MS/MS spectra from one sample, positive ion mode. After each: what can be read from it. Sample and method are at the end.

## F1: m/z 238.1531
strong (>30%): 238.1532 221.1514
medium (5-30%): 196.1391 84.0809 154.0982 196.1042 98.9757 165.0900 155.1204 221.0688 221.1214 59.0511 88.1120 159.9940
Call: Fragments with one fitting formula: 88.1120 C5H14N+, 84.0809 C5H10N+. Commonly read as 84.0809 (lysine or pipecolate immonium), though other structures fit. It comes off at 205 s.

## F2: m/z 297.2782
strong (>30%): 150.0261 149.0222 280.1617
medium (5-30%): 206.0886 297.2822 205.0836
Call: Best ion formula, uncertain: C19H37O2+. This ion alone may not settle the call. Much of the strong signal is not assigned to this ion. It comes off at 190 s.

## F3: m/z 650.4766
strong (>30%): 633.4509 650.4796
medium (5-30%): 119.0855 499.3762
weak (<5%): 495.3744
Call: Precursor loses NH3 to 633.4509. Fragments with one fitting formula: 119.0855 C9H11+. It comes off at 357 s.

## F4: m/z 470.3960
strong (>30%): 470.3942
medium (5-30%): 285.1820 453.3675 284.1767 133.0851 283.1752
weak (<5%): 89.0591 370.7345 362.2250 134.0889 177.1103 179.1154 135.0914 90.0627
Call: The ion is C24H54NO7+. The selected precursor is its M+2 isotope peak. It comes off at 102 s.

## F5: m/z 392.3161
strong (>30%): 149.0223 [C8H5O3+] 150.0254
medium (5-30%): 167.0330 280.1605 168.0356 279.1581
Call: Best ion formula, uncertain: C24H42NO3+. This spectrum alone may not be enough to confirm it. It comes off at 311 s.

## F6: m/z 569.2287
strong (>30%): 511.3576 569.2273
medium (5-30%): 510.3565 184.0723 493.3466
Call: Best ion formula, uncertain: C33H38KO6+. This ion alone may not settle the call. Much of the strong signal is not assigned to this ion. It comes off at 120 s.

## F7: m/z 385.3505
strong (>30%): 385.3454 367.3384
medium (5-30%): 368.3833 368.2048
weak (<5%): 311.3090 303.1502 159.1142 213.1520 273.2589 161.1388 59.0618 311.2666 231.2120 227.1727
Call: Precursor loses H2O to 367.3384. Fragments with one fitting formula: 161.1388 C6H17N4O+. It comes off at 336 s.

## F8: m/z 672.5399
strong (>30%): 654.5259 [C38H72NO7+ (H2O lost)] 672.5419 [C38H74NO8+ (precursor)] 492.4742 [C32H62NO2+ (C6H12O6 lost)]
medium (5-30%): 264.2666 [C18H34N+] 474.4666 [C32H60NO+ (C6H14O7 lost)] 655.4394
Call: Likely the lipid HexCer 32:1;O2 (C38H73NO8, [M+H]+). It comes off at 332 s.

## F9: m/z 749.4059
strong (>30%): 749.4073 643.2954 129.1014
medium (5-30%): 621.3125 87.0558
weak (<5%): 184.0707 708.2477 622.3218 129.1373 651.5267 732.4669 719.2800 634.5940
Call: Fragments with one fitting formula: 129.1373 C7H17N2+, 87.0558 C3H7N2O+. It comes off at 282 s.

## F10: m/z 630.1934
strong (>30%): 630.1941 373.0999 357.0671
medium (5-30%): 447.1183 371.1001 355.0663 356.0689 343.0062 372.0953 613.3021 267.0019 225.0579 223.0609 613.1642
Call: Precursor loses NH3 to 613.1642. It comes off at 240 s.

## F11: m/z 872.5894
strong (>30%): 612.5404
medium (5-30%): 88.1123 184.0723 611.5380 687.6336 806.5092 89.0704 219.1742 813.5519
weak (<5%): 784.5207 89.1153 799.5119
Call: Fragments with one fitting formula: 89.0704 C3H9N2O+, 88.1123 C5H14N+. It comes off at 338 s.

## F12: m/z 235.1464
strong (>30%): 220.1227 [C17H16+•] 235.1470 [C18H19+ (precursor)] 205.0999 [C16H13+ (C2H6 lost)]
medium (5-30%): 179.1058 219.1127 189.0718
weak (<5%): 203.0802
Call: Best ion formula, uncertain: C18H19+. May be an in-source fragment. It comes off at 114 s.

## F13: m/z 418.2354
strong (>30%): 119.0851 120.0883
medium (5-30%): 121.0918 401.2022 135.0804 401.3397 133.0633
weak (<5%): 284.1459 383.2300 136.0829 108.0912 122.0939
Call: Fragments with one fitting formula: 135.0804 C9H11O+, 119.0851 C9H11+. It comes off at 36 s.

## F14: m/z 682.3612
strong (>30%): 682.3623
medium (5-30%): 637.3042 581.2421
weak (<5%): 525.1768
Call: Ranked ion formulas (unconfirmed): C31H56NO15+ 0.08. Precursor loses C2H7N to 637.3042. It comes off at 156 s.

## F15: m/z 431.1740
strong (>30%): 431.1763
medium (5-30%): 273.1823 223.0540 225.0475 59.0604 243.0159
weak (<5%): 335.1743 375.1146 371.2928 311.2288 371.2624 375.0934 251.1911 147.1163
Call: Fragments with one fitting formula: 147.1163 C11H15+, 59.0604 C2H7N2+. It comes off at 92 s.

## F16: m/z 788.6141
strong (>30%): 788.6162 [C44H87NO8P+ (precursor)]
medium (5-30%): 603.5367 184.0728 [C5H15NO4P+]
weak (<5%): 398.3001 [C19H45NO5P+]
Call: A weak lead: PC 36:1, C44H86NO8P, [M+H]+. It comes off at 270 s.

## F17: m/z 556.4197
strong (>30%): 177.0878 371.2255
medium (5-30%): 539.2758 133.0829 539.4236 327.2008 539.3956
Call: Not annotated. It comes off at 218 s.

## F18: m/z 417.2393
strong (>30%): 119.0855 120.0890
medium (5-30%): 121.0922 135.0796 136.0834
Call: Ranked ion formulas (unconfirmed): C23H33N2O5+ 0.12. Fragments with one fitting formula: 119.0855 C9H11+. It comes off at 39 s.

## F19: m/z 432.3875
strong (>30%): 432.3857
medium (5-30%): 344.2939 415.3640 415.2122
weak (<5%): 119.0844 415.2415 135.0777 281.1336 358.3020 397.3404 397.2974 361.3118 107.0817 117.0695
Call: Fragments with one fitting formula: 119.0844 C9H11+, 117.0695 C9H9+. It comes off at 316 s.

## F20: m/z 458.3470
strong (>30%): 458.3481 [C25H48NO6+ (precursor)] 441.3190 [C25H45O6+ (NH3 lost)] 315.1815
medium (5-30%): 441.2232 415.2267 133.0848 165.0905 [C10H13O2+] 291.2311
weak (<5%): 209.1148 119.0861 [C9H11+] 121.0629 247.2053 [C17H27O+]
Call: Best ion formula, uncertain: C25H48NO6+. This scan alone may not settle the call. It comes off at 90 s.
Ranked candidates for C25H44O6 [M+NH4]+: CCCCCCCCCc1ccc(OCCOCCOCCOCCOCCO)cc1: 0.12; CCCCCCC(C)(C)c1ccc(OCCOCCOCCOCCOCCO)cc1: 0.04; something else: 0.84

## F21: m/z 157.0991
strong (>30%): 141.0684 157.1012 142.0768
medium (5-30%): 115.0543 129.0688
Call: Fragments with one fitting formula: 129.0688 C10H9+. It comes off at 94 s.

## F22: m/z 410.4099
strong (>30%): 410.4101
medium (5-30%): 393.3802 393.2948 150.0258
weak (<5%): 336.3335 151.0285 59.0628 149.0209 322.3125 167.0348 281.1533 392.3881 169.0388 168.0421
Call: Best ion formula, uncertain: C25H52N3O+. It comes off at 309 s.

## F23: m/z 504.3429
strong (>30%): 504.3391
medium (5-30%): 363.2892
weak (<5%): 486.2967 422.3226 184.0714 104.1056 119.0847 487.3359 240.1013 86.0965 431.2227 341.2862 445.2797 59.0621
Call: Ranked ion formulas (unconfirmed): C24H52NNaO6P+ 0.15. Fragments with one fitting formula: 119.0847 C9H11+, 104.1056 C5H14NO+, 86.0965 C5H12N+. Commonly read as 104.1056 (choline), though other structures fit. It comes off at 97 s.

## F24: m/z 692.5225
strong (>30%): 414.2688 577.5184 413.2647 [C19H42O7P+] 692.5122 [C37H75NO8P+ (precursor)] 301.1411
medium (5-30%): 302.1437
Call: Best ion formula, uncertain: C37H75NO8P+. It comes off at 313 s.

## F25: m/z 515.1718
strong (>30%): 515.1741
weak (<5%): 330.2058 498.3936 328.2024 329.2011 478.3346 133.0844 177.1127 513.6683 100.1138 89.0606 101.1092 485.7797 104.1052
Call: Best ion formula, uncertain: C22H38KO7P2+. This ion alone may not settle the call. It comes off at 97 s.

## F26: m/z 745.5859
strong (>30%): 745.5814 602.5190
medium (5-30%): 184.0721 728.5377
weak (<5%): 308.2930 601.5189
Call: Best ion formula, uncertain: C41H82N2O7P+. It comes off at 355 s.

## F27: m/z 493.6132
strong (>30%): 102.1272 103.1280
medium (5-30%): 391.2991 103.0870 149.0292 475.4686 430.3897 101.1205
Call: Fragments with one fitting formula: 103.0870 C4H11N2O+, 102.1272 C6H16N+. It comes off at 327 s.

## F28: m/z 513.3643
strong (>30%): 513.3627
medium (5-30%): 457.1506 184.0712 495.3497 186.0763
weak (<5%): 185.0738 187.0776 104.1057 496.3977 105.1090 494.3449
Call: Precursor loses H2O to 495.3497. Fragments with one fitting formula: 104.1057 C5H14NO+. It comes off at 122 s.

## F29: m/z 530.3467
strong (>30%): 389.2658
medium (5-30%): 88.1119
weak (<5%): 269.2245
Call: Ranked ion formulas (unconfirmed): C31H48NO6+ 0.49. Fragments with one fitting formula: 88.1119 C5H14N+. It comes off at 80 s.

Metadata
Species: Mus musculus
Treatment: high-fat diet, diet reversed to control
Strain: C57BL/6
Material: sciatic nerve
Time: 24 weeks of age
Study: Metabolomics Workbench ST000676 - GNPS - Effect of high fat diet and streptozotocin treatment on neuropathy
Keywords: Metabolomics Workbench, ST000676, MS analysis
